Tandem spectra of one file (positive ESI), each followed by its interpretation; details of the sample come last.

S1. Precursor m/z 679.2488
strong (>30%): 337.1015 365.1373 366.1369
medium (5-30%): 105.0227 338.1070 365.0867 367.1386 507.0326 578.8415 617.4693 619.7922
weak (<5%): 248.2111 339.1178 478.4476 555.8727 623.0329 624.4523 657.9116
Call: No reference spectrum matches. Tentative formulas, best first: C27H43N4O14S+ 0.31; C35H39N2O12+ 0.08. Eluted at 12.1 min.

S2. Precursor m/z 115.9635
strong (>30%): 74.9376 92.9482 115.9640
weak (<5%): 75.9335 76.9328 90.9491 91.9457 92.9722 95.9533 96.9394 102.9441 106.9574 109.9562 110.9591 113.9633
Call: Likely inorganic or metal-containing ion. Eluted at 11.1 min.

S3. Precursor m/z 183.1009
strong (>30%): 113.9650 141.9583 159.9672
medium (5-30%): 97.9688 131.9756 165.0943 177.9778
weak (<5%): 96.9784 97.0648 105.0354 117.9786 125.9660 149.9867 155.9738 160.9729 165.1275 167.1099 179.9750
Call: Likely inorganic or metal-containing ion. Eluted at 11.6 min.

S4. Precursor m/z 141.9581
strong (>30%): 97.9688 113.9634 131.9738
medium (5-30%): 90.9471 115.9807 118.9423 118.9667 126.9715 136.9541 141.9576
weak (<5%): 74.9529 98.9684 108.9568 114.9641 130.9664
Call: Likely inorganic or metal-containing ion. Eluted at 11.1 min.

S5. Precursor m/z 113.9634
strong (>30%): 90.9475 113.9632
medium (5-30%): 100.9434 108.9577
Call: Likely inorganic or metal-containing ion. Eluted at 11.1 min.

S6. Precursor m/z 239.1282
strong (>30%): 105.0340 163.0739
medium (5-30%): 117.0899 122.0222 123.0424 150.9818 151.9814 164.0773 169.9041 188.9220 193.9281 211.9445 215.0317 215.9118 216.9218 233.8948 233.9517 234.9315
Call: Best ion formula, uncertain: C13H19O4+. Eluted at 11.4 min.

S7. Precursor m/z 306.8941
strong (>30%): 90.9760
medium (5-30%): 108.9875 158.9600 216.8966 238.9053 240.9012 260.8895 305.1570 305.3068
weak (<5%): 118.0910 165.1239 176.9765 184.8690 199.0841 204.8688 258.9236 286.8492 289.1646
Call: Likely inorganic or metal-containing ion. Eluted at 11.1 min.

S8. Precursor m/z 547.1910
strong (>30%): 337.1054
medium (5-30%): 133.9685 233.0806 [C13H13O4+] 274.9682 325.9636 338.1054 [C16H20NO5S+] 370.7288 476.7729 509.4852 525.9503 526.9900
weak (<5%): 151.0650 270.9429 284.8706 336.9875 433.8210 509.5746 514.3586
Call: Best ion formula, uncertain: C30H31N2O6S+. A better scan would help confirm this. Eluted at 11.6 min.

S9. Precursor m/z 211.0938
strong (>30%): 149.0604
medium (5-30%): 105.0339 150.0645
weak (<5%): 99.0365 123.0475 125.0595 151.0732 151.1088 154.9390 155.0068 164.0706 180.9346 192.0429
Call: Best ion formula, uncertain: C9H16NaO4+. A better scan would help confirm this. Eluted at 12.2 min.

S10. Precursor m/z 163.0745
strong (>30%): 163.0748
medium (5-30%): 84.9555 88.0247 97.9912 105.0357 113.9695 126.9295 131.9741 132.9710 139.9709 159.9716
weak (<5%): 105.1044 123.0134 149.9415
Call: Best ion formula, uncertain: C10H11O2+. A better scan would help confirm this. Eluted at 11.3 min.

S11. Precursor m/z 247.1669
strong (>30%): 124.0866 [C6H10N3+ (loss of C6H9N3)]
medium (5-30%): 107.9589 125.0850 148.0889 180.8977 190.1292 202.8909 206.1367 247.1684 [C12H19N6+ (precursor)]
weak (<5%): 102.0911 165.1116 189.1097 204.9173 205.0873 207.1432
Call: Composition C12H19N6+; not identified further. A better scan would help confirm this. Eluted at 11.1 min.

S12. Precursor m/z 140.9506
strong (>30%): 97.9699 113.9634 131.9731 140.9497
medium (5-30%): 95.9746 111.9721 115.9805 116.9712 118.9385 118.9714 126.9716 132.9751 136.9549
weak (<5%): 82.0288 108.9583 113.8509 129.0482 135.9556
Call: Likely inorganic or metal-containing ion. Eluted at 11.2 min.

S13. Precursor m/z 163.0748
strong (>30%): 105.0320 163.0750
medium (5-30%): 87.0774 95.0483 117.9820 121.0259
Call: Composition C10H11O2+; not identified further. A better scan would help confirm this. Eluted at 12.1 min.

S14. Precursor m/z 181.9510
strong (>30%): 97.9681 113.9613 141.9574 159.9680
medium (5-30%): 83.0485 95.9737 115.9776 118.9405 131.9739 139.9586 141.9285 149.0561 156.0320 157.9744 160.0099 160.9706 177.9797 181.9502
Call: Likely inorganic or metal-containing ion. Eluted at 11.5 min.

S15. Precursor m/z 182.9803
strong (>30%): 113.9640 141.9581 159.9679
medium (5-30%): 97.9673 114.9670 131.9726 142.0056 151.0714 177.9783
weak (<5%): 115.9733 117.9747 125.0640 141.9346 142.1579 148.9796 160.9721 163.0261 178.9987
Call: Likely inorganic or metal-containing ion. Eluted at 12.1 min.

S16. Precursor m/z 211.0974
strong (>30%): 149.0595 [C9H9O2+ (loss of C2H6O2)]
medium (5-30%): 105.0334 [C7H5O+ (loss of C4H10O3)] 106.0421 120.0910 149.0321 149.0939 150.0611 150.1348 152.9046 170.9126 188.9192 193.1597 193.9294 206.9299
weak (<5%): 110.0633 141.0048 190.0059 208.0186
Call: [M+H]+ of C11H14O4; best candidate, uncertain: 2-(2-Hydroxyethoxy)ethyl benzoate, O=C(OCCOCCO)c1ccccc1. A better scan would help confirm this. Eluted at 11.4 min.
Candidates for C11H14O4 [M+H]+, with the chance of each: 0.65 2-(2-Hydroxyethoxy)ethyl benzoate, O=C(OCCOCCO)c1ccccc1 | 0.35 other

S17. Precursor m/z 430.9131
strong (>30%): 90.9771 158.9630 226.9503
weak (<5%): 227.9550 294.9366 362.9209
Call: Likely inorganic or metal-containing ion. Eluted at 11.0 min.

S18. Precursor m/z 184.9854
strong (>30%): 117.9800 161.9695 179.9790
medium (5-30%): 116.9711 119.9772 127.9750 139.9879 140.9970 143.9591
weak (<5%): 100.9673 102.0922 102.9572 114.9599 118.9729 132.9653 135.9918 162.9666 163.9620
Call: Likely inorganic or metal-containing ion. Eluted at 11.1 min.

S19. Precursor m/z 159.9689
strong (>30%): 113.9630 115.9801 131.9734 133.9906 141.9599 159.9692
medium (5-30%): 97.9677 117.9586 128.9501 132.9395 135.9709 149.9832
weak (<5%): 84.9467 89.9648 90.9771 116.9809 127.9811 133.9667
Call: Likely inorganic or metal-containing ion. Eluted at 11.1 min.

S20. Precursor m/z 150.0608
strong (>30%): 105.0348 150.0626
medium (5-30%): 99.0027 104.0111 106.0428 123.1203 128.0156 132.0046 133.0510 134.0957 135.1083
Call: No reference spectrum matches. Formula: undetermined. Eluted at 11.9 min.

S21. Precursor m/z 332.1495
strong (>30%): 149.0591 [C9H9O2+ (loss of C9H13NO3)]
medium (5-30%): 105.0343 [C7H5O+] 150.0644
weak (<5%): 106.0379 113.1449
Call: Best ion formula, uncertain: C18H22NO5+. This ion alone may not settle the call. Eluted at 11.8 min.

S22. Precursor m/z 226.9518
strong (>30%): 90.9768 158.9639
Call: Probably not a sample metabolite as such: salt cluster ion, C3HO4F3Na3+. Eluted at 11.0 min.

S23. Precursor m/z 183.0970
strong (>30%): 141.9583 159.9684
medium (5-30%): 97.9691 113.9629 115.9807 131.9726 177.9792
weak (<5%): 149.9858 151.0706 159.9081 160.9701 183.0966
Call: Likely inorganic or metal-containing ion. Eluted at 11.4 min.

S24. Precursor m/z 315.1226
strong (>30%): 149.0597 [C9H9O2+ (piece *CCOC(=O)c1ccccc1)]
medium (5-30%): 105.0327 [C7H5O+ benzoyl] 150.0624
weak (<5%): 148.9372 202.8939 238.9196 254.8650 266.8714 267.9402
Call: Likely Diethylene glycol dibenzoate, O=C(OCCOCCOC(=O)c1ccccc1)c1ccccc1 (C18H18O5, [M+H]+). A better scan would help confirm this. Eluted at 11.3 min.
Candidates for C18H18O5 [M+H]+, with the chance of each: 0.83 Diethylene glycol dibenzoate, O=C(OCCOCCOC(=O)c1ccccc1)c1ccccc1 | 0.17 other

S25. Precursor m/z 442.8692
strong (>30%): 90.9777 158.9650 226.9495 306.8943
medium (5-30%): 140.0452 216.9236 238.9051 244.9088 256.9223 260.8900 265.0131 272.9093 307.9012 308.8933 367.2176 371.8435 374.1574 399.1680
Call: Likely inorganic or metal-containing ion. Eluted at 11.1 min.

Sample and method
Species: Homo sapiens
Mass spectrometer: maXis
Material: feces
Project: Danone fermentation study
